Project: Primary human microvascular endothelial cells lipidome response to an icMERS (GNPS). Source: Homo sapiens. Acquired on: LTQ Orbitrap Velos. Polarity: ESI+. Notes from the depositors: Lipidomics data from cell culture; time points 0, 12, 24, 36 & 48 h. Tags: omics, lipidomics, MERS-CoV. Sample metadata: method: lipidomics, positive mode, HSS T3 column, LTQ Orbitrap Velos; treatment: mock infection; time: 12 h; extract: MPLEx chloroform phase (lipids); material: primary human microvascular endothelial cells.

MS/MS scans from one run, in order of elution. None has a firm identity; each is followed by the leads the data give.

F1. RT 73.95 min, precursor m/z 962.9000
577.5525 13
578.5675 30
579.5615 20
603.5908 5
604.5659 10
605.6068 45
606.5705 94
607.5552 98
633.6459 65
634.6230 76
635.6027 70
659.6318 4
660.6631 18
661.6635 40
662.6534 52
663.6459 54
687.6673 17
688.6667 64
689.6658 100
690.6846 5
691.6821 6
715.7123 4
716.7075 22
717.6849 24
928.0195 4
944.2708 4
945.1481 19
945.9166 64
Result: Ion formula probably C61H118NO6+. What was isolated is the M+2 isotope of that ion.

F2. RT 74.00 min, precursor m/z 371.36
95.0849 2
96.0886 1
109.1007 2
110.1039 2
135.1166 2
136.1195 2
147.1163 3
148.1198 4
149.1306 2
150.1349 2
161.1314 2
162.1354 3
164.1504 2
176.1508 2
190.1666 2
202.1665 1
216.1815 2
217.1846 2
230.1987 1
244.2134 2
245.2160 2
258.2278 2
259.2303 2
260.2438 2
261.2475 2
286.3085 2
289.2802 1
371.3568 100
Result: Low-mass fragments fit 161.1314 C12H17+, 147.1163 C11H15+, 135.1166 C10H15+, 109.1007 C8H13+, 95.0849 C7H11+. Formula: undetermined. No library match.

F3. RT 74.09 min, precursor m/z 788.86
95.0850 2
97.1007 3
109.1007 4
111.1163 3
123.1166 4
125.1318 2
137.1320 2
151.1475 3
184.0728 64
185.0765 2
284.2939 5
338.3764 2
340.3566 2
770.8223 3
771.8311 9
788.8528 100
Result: Low-mass fragments fit 123.1166 C9H15+, 109.1007 C8H13+. Formula: undetermined. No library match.

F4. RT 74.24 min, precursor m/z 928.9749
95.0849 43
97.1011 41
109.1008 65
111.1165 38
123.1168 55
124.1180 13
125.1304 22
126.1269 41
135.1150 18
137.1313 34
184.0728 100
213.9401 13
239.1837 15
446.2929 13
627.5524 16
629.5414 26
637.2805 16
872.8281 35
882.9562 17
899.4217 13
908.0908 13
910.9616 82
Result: Low-mass fragments fit 137.1313 C10H17+, 126.1269 C8H16N+, 123.1168 C9H15+, 111.1165 C8H15+, 109.1008 C8H13+, 97.1011 C7H13+, 95.0849 C7H11+. Formula: undetermined. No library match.

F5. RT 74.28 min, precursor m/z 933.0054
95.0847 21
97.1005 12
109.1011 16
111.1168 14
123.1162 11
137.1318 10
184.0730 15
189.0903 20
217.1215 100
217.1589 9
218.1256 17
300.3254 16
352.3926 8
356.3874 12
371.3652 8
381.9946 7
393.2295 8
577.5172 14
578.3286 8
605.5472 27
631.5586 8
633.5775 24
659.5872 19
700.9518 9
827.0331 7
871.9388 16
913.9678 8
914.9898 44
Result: Low-mass fragments fit 137.1318 C10H17+, 123.1162 C9H15+, 111.1168 C8H15+, 109.1011 C8H13+, 97.1005 C7H13+, 95.0847 C7H11+. Formula: undetermined. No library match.

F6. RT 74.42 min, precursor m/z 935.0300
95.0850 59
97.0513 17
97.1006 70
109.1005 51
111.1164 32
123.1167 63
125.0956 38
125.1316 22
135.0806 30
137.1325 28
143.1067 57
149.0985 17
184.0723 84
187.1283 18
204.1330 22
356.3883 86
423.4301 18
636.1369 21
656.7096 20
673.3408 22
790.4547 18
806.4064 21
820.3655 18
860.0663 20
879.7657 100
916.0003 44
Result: Low-mass fragments fit 143.1067 C8H15O2+, 137.1325 C10H17+, 135.0806 C9H11O+, 125.1316 C9H17+, 125.0956 C8H13O+, 123.1167 C9H15+, 111.1164 C8H15+, 109.1005 C8H13+, 97.1006 C7H13+, 95.0850 C7H11+. Formula: undetermined. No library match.

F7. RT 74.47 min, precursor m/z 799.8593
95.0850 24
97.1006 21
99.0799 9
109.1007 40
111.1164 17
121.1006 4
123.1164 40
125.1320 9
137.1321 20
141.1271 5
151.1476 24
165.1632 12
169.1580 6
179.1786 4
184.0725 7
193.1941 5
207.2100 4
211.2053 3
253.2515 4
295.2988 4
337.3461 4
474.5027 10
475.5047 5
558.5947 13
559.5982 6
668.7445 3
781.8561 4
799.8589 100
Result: Low-mass fragments fit 169.1580 C11H21O+, 165.1632 C12H21+, 151.1476 C11H19+, 141.1271 C9H17O+, 137.1321 C10H17+, 125.1320 C9H17+, 123.1164 C9H15+, 121.1006 C9H13+, 111.1164 C8H15+, 109.1007 C8H13+, 99.0799 C6H11O+, 97.1006 C7H13+, 95.0850 C7H11+. Formula: undetermined. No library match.

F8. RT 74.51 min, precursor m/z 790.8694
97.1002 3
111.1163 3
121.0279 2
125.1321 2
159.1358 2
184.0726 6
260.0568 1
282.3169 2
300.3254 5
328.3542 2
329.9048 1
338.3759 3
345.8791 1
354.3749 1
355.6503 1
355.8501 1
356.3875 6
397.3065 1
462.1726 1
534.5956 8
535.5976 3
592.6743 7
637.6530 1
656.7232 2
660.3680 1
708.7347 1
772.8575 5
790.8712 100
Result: Low-mass fragments fit 125.1321 C9H17+, 111.1163 C8H15+, 97.1002 C7H13+. Formula: undetermined. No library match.

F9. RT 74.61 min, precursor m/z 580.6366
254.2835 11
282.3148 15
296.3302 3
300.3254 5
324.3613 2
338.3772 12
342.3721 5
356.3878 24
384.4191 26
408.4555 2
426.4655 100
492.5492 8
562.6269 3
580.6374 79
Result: Formula: undetermined. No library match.

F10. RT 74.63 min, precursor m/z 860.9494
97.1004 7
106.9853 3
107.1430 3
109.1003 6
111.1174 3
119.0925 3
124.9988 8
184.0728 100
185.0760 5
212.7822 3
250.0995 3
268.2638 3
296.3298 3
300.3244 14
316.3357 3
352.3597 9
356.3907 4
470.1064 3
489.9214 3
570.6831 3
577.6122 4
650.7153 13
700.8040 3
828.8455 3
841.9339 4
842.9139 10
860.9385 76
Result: Low-mass fragments fit 109.1003 C8H13+, 97.1004 C7H13+. Formula: undetermined. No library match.

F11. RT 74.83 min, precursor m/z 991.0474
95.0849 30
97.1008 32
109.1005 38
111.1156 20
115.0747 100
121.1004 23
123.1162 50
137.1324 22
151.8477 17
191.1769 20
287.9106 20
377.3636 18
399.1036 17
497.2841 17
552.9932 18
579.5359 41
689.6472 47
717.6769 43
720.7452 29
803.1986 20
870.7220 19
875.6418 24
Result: Low-mass fragments fit 137.1324 C10H17+, 123.1162 C9H15+, 121.1004 C9H13+, 115.0747 C6H11O2+, 109.1005 C8H13+, 97.1008 C7H13+, 95.0849 C7H11+. Formula: undetermined. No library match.

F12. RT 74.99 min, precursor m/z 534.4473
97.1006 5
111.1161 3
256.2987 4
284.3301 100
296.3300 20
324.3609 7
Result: Low-mass fragments fit 97.1006 C7H13+. Formula: undetermined. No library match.

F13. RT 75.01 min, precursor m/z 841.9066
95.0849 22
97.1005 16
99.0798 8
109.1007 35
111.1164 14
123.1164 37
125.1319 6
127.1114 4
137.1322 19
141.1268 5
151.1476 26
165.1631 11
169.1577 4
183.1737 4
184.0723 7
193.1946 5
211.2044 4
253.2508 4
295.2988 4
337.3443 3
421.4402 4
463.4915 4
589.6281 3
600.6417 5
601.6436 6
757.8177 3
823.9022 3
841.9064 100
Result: Low-mass fragments fit 165.1631 C12H21+, 151.1476 C11H19+, 141.1268 C9H17O+, 137.1322 C10H17+, 127.1114 C8H15O+, 125.1319 C9H17+, 123.1164 C9H15+, 111.1164 C8H15+, 109.1007 C8H13+, 97.1005 C7H13+, 95.0849 C7H11+. Formula: undetermined. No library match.

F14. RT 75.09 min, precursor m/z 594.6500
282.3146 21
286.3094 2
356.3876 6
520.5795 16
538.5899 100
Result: Formula: undetermined. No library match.

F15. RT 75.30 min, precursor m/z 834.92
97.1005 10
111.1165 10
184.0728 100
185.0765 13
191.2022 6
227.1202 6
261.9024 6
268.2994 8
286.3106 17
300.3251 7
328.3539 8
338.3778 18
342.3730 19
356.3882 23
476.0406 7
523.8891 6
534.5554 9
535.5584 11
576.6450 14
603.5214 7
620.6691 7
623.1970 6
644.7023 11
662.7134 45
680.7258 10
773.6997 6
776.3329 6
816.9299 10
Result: Low-mass fragments fit 111.1165 C8H15+, 97.1005 C7H13+. Formula: undetermined. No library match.

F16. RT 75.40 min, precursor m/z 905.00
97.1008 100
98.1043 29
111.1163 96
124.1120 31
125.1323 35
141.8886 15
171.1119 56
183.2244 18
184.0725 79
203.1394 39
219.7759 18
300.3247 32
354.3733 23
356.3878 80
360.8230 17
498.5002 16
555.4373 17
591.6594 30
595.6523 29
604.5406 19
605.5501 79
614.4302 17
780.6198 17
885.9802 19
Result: Low-mass fragments fit 125.1323 C9H17+, 124.1120 C8H14N+, 111.1163 C8H15+, 97.1008 C7H13+. Formula: undetermined. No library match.

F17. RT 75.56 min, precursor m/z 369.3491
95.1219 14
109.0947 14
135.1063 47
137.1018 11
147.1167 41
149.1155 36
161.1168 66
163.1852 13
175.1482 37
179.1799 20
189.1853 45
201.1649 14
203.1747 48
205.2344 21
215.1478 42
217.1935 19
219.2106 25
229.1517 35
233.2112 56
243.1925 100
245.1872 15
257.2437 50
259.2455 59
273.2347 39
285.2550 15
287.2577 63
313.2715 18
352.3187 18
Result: Low-mass fragments fit 161.1168 C8H17O3+, 147.1167 C11H15+. Formula: undetermined. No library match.

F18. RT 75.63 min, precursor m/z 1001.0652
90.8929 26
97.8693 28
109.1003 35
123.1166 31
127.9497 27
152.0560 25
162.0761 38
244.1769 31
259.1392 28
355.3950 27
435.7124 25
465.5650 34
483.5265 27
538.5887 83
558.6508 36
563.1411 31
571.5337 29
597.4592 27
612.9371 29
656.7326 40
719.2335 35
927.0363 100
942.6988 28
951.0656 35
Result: Low-mass fragments fit 123.1166 C9H15+, 109.1003 C8H13+. Formula: undetermined. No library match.

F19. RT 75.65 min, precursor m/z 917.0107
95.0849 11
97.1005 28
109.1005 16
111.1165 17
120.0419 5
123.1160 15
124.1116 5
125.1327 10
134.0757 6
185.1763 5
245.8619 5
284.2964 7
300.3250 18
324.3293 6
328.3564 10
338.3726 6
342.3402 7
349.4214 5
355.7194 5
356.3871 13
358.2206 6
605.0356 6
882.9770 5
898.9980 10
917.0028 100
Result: Low-mass fragments fit 125.1327 C9H17+, 124.1116 C8H14N+, 123.1160 C9H15+, 111.1165 C8H15+, 109.1005 C8H13+, 97.1005 C7H13+, 95.0849 C7H11+. Formula: undetermined. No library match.
